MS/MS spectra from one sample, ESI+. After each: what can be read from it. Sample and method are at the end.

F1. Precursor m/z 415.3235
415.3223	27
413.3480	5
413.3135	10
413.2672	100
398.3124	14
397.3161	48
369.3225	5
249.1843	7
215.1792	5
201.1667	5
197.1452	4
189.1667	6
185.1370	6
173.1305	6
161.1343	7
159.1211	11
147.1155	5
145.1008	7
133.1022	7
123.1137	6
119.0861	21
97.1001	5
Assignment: C27H43O3+; most likely C27H42O3 as [M+H]+. No structure assigned. Eluted at 383 s.

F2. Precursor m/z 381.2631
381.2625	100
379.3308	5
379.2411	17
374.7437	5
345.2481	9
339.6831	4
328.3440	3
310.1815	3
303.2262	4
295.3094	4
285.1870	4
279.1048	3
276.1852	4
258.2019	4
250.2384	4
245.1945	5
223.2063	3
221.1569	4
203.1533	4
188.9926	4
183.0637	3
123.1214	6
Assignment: Tentative composition C22H37O5+. A better scan would help confirm this. Eluted at 382 s.

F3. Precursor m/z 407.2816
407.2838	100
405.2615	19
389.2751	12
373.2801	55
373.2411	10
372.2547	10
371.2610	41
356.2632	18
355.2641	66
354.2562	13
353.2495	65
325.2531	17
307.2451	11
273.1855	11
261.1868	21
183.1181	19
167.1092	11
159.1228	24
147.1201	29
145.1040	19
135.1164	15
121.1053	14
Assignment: C24H39O5+; most likely C24H38O5 as [M+H]+. No structure assigned. Eluted at 394 s.

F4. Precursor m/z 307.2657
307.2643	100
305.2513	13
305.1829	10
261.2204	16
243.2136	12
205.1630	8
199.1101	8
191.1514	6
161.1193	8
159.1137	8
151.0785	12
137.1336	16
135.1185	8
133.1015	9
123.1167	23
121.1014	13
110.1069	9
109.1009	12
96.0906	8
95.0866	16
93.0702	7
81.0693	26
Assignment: The ion is C20H35O2+. Eluted at 398 s.

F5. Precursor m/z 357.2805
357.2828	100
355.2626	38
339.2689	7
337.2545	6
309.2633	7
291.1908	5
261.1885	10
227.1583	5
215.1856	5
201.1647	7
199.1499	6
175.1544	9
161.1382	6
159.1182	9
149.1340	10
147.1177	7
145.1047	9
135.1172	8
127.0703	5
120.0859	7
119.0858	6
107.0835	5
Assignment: The ion is C24H37O2+. Eluted at 381 s.

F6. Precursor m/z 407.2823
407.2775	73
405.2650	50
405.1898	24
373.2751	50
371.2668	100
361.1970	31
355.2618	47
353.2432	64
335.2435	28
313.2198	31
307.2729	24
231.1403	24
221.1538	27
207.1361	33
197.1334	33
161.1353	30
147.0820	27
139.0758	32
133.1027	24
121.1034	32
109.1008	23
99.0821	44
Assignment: Tentative composition C24H39O5+. Eluted at 396 s.

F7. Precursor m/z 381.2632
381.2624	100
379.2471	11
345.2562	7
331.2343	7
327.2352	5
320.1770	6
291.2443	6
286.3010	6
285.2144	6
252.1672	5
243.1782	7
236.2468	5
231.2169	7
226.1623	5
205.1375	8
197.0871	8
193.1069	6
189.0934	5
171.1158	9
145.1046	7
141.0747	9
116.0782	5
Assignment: Tentative composition C22H37O5+. A better scan would help confirm this. Eluted at 381 s.

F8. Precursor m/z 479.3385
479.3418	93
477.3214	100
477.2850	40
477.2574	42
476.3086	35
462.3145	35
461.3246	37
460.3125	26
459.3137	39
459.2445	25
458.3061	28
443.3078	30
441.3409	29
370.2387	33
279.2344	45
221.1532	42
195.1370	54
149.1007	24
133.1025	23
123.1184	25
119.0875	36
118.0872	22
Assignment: Losses from the precursor: NH3 to 462.3145. By mass alone: 123.1184 C9H15+, 118.0872 C5H12NO2+. Eluted at 382 s.

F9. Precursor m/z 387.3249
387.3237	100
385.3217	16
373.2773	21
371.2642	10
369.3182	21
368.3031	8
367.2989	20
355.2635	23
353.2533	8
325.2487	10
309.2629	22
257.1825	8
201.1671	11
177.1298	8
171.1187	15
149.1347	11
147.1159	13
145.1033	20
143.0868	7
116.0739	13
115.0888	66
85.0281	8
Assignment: Tentative composition C21H43N2O4+. A better scan would help confirm this. Confidence 0.85. Eluted at 386 s.
Peak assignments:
85.0281: C4H5O2+
115.0888: C5H11N2O+
143.0868: C11H11+
145.1033: C11H13+
147.1159: C6H15N2O2+
149.1347: C11H17+
171.1187: C13H15+
177.1298: C12H17O+
201.1671: C15H21+
325.2487: C18H33N2O3+ (loss of C3H10O)
369.3182: C21H41N2O3+ (loss of H2O)
387.3237: C21H43N2O4+ precursor

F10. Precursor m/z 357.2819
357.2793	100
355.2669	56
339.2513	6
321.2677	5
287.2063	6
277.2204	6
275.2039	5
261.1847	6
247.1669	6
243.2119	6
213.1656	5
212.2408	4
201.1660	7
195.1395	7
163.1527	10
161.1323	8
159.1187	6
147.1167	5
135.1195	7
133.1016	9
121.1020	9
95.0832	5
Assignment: Tentative composition C24H37O2+. Eluted at 384 s.

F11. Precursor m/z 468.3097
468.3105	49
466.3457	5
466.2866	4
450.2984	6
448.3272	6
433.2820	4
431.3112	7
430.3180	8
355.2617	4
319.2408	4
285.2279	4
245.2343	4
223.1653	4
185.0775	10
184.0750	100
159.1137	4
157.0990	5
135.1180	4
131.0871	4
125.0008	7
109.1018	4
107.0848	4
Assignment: Tentative composition C22H47NO7P+. Class: Glycerophospholipids. Confidence 0.89. Eluted at 393 s.
Peak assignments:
125.0008: C2H6O4P+
131.0871: C10H11+
135.1180: C10H15+
450.2984: C22H45NO6P+ (loss of H2O)
468.3105: C22H47NO7P+ precursor

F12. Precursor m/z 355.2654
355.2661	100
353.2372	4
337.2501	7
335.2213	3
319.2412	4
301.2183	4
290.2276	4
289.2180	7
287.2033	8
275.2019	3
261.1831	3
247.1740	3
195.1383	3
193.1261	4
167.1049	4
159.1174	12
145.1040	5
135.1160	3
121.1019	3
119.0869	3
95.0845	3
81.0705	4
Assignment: Tentative composition C24H35O2+. Class: Steroids and steroid derivatives. Confidence 0.86. Eluted at 389 s.
Peak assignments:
81.0705: C6H9+
95.0845: C7H11+
119.0869: C9H11+
121.1019: C9H13+
135.1160: C10H15+
145.1040: C11H13+
159.1174: C12H15+
193.1261: C12H17O2+
195.1383: C12H19O2+
247.1740: C16H23O2+
275.2019: C18H27O2+ (loss of C6H8)
287.2033: C19H27O2+ (loss of C5H8)
289.2180: C19H29O2+ (loss of C5H6)
301.2183: C20H29O2+ (loss of C4H6)
319.2412: C24H31+ (loss of 2 H2O)
355.2661: C24H35O2+ precursor

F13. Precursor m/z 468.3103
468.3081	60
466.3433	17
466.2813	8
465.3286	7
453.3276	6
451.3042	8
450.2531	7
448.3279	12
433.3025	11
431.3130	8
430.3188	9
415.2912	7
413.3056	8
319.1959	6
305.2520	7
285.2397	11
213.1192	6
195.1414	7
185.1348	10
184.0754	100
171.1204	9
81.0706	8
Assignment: Tentative composition C22H47NO7P+. Class: Glycerophospholipids. Confidence 0.89. Eluted at 394 s.
Peak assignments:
81.0706: C6H9+
185.1348: C14H17+
195.1414: C12H19O2+
305.2520: C20H33O2+
413.3056: C20H46O6P+ (loss of C2HNO)
468.3081: C22H47NO7P+ precursor

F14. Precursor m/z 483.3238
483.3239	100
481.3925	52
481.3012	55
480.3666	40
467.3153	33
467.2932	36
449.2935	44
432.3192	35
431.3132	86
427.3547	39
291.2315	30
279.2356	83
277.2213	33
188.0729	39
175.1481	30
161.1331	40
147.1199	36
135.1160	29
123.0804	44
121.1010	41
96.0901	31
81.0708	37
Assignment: Tentative composition C22H48N2O7P+. A better scan would help confirm this. Confidence 0.82. Eluted at 379 s.
Peak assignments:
81.0708: C6H9+
121.1010: C9H13+
123.0804: C8H11O+
135.1160: C10H15+
147.1199: C11H15+
161.1331: C12H17+
175.1481: C13H19+
188.0729: C11H10NO2+
467.2932: C21H44N2O7P+ (loss of CH4)
483.3239: C22H48N2O7P+ precursor

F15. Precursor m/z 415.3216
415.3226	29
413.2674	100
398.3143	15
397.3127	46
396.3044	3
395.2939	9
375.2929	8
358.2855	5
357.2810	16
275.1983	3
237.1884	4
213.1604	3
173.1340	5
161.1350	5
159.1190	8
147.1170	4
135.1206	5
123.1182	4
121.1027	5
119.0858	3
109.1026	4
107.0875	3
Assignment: Tentative composition C27H43O3+. Eluted at 379 s.

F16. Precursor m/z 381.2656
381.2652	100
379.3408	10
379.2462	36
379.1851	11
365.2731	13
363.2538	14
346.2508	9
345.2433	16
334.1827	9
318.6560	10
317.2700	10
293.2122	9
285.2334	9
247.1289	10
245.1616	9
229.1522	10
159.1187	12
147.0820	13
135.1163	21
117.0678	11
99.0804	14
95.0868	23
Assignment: Tentative composition C22H37O5+. Eluted at 386 s.

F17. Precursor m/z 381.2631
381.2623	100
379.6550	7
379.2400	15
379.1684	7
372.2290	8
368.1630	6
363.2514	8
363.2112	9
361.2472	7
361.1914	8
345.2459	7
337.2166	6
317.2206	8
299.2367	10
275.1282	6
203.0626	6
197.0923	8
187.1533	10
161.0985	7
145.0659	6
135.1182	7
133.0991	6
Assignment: Tentative composition C22H37O5+. A better scan would help confirm this. Eluted at 384 s.

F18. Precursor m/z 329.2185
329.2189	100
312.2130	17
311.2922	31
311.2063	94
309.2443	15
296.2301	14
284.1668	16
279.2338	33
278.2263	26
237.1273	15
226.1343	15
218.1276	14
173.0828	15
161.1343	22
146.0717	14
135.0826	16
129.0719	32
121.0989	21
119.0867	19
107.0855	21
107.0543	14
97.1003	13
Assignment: Losses from the precursor: H2O to 311.2063. By mass alone: 97.1003 C7H13+. Eluted at 388 s.

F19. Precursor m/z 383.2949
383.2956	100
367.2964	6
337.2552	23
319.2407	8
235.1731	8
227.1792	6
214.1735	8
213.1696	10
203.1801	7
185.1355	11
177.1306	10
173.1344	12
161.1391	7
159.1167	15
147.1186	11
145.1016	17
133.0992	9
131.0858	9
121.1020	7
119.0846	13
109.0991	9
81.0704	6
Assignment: Tentative composition C26H39O2+. Confidence 0.86. Eluted at 393 s.
Peak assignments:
81.0704: C6H9+
119.0846: C9H11+
121.1020: C9H13+
131.0858: C10H11+
145.1016: C11H13+
147.1186: C11H15+
159.1167: C12H15+
173.1344: C13H17+
177.1306: C12H17O+
185.1355: C14H17+
203.1801: C15H23+
227.1792: C17H23+
235.1731: C15H23O2+
319.2407: C24H31+ (loss of C2H8O2)
337.2552: C24H33O+ (loss of C2H6O)
383.2956: C26H39O2+ precursor

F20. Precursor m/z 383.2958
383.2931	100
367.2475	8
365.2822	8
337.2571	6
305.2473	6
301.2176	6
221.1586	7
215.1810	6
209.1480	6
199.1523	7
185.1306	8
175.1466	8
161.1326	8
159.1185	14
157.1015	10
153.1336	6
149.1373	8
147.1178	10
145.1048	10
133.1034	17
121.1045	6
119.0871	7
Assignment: Tentative composition C26H39O2+. Eluted at 394 s.

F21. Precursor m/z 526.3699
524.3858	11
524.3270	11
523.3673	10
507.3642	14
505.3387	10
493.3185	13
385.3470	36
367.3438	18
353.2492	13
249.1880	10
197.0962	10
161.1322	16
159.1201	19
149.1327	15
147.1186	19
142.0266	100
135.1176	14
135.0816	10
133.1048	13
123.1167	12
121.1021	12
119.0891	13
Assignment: Tentative composition C29H53NO5P+. Confidence 0.69. Eluted at 389 s.
Peak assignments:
121.1021: C9H13+
123.1167: C9H15+
135.0816: C9H11O+
135.1176: C10H15+
147.1186: C11H15+
149.1327: C11H17+
161.1322: C12H17+
249.1880: C16H25O2+
353.2492: C17H38O5P+
385.3470: C27H45O+

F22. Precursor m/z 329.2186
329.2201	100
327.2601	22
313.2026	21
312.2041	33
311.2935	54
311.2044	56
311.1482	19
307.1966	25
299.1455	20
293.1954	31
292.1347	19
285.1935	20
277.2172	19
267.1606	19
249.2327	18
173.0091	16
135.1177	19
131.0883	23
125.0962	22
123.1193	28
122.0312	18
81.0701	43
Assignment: Losses from the precursor: 2 H2O to 293.1954. By mass alone: 123.1193 C9H15+. Eluted at 378 s.

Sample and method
Sample origin: Mus musculus
Mass spectrometer: maXis
Preparation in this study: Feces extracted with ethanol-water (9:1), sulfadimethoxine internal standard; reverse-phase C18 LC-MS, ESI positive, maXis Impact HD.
Strain: C57Bl/6
Time: 11 months
Extract: ethanol-water (9:1)
Method: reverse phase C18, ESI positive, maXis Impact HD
Material: feces
Health: NASH, HCC, CD8KO
Genotype: Cd8a knockout
Treatment: high-fat diet
Antibiotics: none
Data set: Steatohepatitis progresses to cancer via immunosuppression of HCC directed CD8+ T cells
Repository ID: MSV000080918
